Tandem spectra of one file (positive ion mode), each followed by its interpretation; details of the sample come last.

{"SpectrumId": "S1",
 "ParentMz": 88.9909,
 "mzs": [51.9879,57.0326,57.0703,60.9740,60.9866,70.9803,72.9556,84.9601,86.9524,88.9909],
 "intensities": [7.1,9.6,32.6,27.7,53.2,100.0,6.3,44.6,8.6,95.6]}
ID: Likely inorganic or metal-containing ion. (p = 0.65). RT = 1.0 min

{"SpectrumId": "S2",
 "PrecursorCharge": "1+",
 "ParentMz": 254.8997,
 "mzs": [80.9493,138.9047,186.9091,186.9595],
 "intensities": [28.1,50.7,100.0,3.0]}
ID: Likely inorganic or metal-containing ion. (p = 0.80). RT = 1.2 min

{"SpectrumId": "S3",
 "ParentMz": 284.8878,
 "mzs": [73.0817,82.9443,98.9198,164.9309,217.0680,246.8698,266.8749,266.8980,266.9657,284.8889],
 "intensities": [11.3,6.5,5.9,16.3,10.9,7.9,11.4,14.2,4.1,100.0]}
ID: Likely inorganic or metal-containing ion. (p = 0.65). RT = 1.7 min

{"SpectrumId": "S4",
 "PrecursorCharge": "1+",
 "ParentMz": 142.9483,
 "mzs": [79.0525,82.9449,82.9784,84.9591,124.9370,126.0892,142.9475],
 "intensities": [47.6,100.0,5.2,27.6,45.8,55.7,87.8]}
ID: Likely inorganic or metal-containing ion. (p = 0.65). RT = 2.2 min

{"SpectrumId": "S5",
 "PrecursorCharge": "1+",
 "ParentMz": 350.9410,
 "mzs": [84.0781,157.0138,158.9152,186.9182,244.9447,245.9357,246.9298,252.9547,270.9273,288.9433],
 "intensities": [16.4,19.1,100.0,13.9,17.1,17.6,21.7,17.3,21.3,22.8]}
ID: Likely inorganic or metal-containing ion. (p = 0.65). RT = 2.3 min

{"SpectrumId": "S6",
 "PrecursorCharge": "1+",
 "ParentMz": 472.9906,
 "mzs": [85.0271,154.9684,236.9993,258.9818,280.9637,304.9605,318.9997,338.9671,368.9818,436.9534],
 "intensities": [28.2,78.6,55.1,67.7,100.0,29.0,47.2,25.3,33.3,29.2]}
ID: Likely inorganic or metal-containing ion. (p = 0.65). RT = 2.4 min

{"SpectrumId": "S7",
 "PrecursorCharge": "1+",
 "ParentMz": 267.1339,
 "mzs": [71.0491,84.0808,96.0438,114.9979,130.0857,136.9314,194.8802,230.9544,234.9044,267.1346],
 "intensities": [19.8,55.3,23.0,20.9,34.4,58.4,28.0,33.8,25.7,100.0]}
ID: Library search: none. No confident formula. RT = 3.0 min

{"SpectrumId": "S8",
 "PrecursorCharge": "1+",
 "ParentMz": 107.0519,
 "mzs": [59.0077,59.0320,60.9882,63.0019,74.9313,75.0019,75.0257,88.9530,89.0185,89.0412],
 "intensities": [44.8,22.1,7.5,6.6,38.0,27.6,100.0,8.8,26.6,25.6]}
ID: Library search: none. No confident formula. Neutral losses: H2O to 89.0412, CH4O to 75.0257. RT = 3.2 min

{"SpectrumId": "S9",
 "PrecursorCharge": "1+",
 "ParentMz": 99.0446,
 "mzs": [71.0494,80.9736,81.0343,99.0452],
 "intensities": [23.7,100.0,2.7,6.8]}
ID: Ion formula probably C5H7O2+. RT = 3.7 min

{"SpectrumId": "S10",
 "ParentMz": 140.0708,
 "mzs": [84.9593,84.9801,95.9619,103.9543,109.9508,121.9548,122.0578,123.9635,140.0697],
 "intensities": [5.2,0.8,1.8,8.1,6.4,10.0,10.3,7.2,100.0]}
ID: Ion formula probably C7H10NO2+. RT = 3.8 min

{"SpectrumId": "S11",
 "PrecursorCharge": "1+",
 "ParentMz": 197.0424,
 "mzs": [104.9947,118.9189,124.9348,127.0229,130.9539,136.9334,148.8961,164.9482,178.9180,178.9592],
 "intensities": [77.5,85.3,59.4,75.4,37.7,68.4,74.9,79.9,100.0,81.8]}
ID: Likely inorganic or metal-containing ion. (p = 0.65). RT = 4.5 min

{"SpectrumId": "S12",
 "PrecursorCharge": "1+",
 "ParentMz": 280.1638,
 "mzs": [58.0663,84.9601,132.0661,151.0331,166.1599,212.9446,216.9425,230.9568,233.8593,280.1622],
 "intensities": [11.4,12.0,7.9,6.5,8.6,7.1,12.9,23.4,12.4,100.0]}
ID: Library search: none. No confident formula. RT = 5.0 min

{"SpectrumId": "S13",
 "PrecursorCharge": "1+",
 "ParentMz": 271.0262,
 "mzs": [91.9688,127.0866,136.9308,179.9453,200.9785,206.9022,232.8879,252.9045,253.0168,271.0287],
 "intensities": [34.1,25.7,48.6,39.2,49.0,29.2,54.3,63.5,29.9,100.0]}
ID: Likely inorganic or metal-containing ion. (p = 0.65). RT = 5.2 min

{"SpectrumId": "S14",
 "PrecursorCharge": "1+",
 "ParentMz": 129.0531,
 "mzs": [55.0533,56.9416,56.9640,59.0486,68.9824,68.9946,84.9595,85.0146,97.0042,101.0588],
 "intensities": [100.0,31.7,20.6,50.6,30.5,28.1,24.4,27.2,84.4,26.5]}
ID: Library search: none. No confident formula. Neutral losses: CO to 101.0588, C2H2O3 to 55.0533. RT = 5.5 min

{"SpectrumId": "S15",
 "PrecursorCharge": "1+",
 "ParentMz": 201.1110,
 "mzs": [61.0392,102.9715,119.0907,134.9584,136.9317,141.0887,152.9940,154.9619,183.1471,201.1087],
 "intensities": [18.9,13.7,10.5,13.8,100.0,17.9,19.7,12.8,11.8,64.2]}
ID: Likely inorganic or metal-containing ion. A better scan would help confirm this. (p = 0.77). RT = 5.7 min

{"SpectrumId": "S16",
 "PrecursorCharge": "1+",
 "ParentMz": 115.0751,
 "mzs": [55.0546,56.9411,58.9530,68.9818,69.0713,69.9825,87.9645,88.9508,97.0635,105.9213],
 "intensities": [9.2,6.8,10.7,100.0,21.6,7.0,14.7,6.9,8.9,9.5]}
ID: Ion formula probably C6H11O2+. A better scan would help confirm this. Much of the strong signal is not assigned to this ion. RT = 5.9 min

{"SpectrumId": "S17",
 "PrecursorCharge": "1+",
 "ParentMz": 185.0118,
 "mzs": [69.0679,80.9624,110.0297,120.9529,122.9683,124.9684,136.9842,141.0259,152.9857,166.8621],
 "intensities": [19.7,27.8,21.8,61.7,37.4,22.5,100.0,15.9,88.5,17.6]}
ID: Likely inorganic or metal-containing ion. (p = 0.65). RT = 6.3 min

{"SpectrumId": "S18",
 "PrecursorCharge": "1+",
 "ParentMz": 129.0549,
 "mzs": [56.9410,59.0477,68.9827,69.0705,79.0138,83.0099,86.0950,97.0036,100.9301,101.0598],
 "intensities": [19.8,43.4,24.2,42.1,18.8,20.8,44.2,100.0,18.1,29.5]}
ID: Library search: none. No confident formula. Neutral losses: CO to 101.0598. RT = 6.3 min

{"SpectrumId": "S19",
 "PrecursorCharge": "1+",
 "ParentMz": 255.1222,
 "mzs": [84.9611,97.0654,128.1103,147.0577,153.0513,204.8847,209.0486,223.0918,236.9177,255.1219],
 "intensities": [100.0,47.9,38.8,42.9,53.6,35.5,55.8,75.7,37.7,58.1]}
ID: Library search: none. No confident formula. RT = 6.6 min

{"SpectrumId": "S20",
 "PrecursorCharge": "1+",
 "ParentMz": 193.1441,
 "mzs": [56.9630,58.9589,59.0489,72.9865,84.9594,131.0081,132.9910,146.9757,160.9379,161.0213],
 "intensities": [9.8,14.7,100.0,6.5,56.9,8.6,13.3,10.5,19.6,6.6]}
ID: Ion formula probably C9H21O4+. Much of the strong signal is not assigned to this ion. RT = 7.7 min

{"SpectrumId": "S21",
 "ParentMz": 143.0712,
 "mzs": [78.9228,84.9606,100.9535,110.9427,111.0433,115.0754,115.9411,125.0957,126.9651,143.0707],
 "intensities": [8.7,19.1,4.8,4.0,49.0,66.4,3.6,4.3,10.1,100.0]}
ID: Ion formula probably C7H11O3+. RT = 7.9 min

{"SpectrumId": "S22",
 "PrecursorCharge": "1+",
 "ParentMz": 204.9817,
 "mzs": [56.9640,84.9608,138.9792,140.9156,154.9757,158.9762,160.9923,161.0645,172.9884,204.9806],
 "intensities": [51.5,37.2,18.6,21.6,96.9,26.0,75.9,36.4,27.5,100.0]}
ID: Likely inorganic or metal-containing ion. (p = 0.65). RT = 8.0 min

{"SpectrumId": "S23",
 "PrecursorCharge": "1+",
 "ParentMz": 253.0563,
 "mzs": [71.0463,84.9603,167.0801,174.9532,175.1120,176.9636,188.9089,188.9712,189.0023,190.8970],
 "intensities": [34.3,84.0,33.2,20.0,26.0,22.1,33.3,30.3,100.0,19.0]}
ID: Likely inorganic or metal-containing ion. (p = 0.65). RT = 8.0 min

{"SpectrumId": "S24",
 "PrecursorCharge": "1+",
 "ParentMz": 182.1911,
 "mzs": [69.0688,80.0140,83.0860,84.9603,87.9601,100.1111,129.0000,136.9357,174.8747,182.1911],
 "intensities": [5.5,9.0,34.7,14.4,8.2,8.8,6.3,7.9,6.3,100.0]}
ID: Ion formula C12H24N+; adduct and structure open. RT = 8.5 min

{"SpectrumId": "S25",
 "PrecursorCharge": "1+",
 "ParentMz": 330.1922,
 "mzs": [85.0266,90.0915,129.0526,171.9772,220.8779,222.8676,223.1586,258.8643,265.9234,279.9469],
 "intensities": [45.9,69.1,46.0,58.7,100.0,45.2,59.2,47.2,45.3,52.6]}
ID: Ion formula probably C16H28NO6+. Much of the strong signal is not assigned to this ion. RT = 8.6 min

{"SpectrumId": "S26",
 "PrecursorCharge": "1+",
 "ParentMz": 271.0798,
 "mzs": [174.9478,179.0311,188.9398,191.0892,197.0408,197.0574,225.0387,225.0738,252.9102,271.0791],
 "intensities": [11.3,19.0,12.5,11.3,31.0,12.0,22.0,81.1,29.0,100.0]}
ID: Ion formula probably C10H16NaO7+. RT = 8.7 min

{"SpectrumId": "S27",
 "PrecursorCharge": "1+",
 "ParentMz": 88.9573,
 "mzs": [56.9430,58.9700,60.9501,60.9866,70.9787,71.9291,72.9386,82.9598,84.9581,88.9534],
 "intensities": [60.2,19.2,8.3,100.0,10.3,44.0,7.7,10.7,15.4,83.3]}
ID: Likely inorganic or metal-containing ion. (p = 0.80). RT = 9.0 min

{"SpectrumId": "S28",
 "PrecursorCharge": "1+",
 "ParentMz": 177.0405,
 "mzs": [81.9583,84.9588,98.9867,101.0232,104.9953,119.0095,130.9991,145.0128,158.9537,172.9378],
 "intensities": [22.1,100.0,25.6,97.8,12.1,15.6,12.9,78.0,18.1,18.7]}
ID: C6H9O6+; most likely C6H8O6 as [M+H]+. No structure assigned. Much of the strong signal is not assigned to this ion. RT = 9.6 min

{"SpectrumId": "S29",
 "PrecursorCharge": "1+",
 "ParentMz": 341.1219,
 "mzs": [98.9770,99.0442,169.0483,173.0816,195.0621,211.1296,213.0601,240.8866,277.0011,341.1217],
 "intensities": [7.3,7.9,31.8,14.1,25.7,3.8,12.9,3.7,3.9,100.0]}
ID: Ion formula probably C14H22NaO8+. (p = 0.79). RT = 10.1 min.
Peaks:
  99.0442: C5H7O2+
  169.0483: C6H10NaO4+
  173.0816: C8H13O4+
  213.0601: C6H13O8+
  341.1217: C14H22NaO8+ precursor

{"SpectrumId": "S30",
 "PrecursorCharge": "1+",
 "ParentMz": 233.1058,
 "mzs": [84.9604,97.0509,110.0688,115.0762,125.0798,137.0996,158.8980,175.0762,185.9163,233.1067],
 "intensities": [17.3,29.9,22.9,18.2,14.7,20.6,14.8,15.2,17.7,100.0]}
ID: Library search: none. No confident formula. RT = 10.2 min

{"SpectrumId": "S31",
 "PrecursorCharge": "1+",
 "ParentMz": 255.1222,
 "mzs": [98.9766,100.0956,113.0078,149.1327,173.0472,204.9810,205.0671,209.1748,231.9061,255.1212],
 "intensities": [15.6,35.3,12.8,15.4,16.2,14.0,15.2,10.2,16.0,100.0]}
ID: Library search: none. No confident formula. RT = 10.3 min

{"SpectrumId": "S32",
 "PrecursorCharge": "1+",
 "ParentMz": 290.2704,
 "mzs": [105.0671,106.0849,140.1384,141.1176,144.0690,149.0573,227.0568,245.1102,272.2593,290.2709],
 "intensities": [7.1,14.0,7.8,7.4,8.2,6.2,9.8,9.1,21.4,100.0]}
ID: Ion formula probably C16H36NO3+. RT = 10.6 min

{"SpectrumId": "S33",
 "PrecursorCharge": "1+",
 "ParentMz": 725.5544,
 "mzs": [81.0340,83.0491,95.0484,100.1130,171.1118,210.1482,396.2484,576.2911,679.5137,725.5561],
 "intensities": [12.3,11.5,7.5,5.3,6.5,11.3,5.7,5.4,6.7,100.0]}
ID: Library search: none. No confident formula. Neutral losses: C2H6O to 679.5137. RT = 10.8 min

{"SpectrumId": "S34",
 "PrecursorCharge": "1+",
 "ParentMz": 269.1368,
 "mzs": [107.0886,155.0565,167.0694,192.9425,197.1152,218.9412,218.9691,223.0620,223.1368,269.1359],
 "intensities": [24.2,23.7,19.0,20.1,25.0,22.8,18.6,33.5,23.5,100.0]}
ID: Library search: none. No confident formula. RT = 10.9 min

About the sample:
Species: Mus musculus
Acquired on: 6545 Q-TOF LC/MS
Preparation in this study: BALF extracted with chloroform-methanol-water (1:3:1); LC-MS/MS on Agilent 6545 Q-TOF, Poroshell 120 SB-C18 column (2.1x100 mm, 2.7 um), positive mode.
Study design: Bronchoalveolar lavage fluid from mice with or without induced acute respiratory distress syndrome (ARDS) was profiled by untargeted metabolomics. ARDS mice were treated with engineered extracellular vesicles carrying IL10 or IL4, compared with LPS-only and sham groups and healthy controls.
Latitude and longitude as deposited: 40.00 N, 83.02 W
Treatment: sham (no EV treatment)
Material: bronchoalveolar lavage fluid
Extract: chloroform-methanol-water (1:3:1)
Health: ARDS model
Dataset: Metadata upload MSV000089900 -GNPS - Untargeted metabolomics of mice BALF (treatment of ARDS with engineered EVs) (POSITIVE mode)
